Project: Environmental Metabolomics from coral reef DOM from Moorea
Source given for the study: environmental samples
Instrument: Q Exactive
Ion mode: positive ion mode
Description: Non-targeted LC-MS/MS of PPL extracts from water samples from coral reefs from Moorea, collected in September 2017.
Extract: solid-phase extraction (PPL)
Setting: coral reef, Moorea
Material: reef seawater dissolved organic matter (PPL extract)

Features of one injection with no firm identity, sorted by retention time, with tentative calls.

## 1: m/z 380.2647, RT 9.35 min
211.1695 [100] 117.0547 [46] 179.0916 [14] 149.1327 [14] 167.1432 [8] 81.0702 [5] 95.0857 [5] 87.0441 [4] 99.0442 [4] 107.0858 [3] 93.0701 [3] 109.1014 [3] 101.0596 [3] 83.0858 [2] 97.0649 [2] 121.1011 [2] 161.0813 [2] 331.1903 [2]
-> Small ions: 167.1432 C11H19O+, 149.1327 C11H17+, 117.0547 C5H9O3+. Formula: undetermined. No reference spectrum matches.

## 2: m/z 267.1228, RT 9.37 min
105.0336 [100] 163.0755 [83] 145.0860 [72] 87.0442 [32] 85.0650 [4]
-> Small ions: 145.0860 C7H13O3+, 87.0442 C4H7O2+. Formula: undetermined. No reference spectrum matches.

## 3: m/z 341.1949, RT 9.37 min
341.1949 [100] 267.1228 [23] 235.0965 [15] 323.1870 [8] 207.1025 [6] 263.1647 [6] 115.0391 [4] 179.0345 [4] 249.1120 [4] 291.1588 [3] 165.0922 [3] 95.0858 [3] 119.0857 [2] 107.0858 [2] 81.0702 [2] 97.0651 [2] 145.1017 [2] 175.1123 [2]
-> Small ions: 145.1017 C11H13+, 119.0857 C9H11+, 115.0391 C5H7O3+, 107.0858 C8H11+, 97.0651 C6H9O+, 95.0858 C7H11+, 81.0702 C6H9+. Formula: undetermined. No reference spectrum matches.

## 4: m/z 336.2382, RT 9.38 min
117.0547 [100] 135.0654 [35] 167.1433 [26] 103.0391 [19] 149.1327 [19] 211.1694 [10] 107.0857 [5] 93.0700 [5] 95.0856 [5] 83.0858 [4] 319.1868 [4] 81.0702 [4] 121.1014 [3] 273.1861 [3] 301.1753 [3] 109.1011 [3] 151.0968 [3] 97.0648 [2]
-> Small ions: 135.0654 C5H11O4+, 117.0547 C5H9O3+, 103.0391 C4H7O3+. Formula: undetermined. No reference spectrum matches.

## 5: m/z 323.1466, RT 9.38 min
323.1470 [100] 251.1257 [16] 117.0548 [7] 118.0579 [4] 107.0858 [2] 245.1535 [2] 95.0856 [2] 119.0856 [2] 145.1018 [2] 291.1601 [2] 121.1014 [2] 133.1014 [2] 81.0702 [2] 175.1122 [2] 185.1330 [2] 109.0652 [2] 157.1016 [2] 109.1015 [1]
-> Small ions: 157.1016 C12H13+, 145.1018 C11H13+, 133.1014 C10H13+, 121.1014 C9H13+, 119.0856 C9H11+, 117.0548 C5H9O3+, 109.1015 C8H13+, 109.0652 C7H9O+, 107.0858 C8H11+, 95.0856 C7H11+, 81.0702 C6H9+. Formula: undetermined. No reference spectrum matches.

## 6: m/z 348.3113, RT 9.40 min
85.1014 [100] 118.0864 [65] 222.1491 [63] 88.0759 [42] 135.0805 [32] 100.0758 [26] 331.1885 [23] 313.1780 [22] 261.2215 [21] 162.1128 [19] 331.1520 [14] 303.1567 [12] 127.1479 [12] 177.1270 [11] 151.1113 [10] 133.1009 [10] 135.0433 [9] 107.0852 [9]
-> Small ions: 162.1128 C7H16NO3+, 135.0805 C9H11O+, 133.1009 C10H13+, 127.1479 C9H19+, 118.0864 C5H12NO2+, 107.0852 C8H11+, 100.0758 C5H10NO+, 88.0759 C4H10NO+, 85.1014 C6H13+. Formula: undetermined. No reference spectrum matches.

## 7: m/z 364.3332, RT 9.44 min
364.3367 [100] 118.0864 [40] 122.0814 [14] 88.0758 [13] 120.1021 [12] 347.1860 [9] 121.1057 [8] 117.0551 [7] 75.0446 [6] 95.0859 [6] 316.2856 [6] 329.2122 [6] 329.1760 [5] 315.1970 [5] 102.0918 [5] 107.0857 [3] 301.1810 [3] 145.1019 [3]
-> Small ions: 145.1019 C11H13+, 122.0814 C4H12NO3+, 120.1021 C5H14NO2+, 118.0864 C5H12NO2+, 117.0551 C5H9O3+, 107.0857 C8H11+, 102.0918 C5H12NO+, 95.0859 C7H11+, 88.0758 C4H10NO+, 75.0446 C3H7O2+. Formula: undetermined. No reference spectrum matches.

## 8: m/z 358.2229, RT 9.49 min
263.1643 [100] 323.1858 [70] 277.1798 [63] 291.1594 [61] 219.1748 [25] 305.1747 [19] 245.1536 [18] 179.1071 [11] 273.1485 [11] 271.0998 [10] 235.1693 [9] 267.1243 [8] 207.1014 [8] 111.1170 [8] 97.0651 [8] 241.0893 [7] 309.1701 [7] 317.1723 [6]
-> Small ions: 111.1170 C8H15+, 97.0651 C6H9O+. Formula: undetermined. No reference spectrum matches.
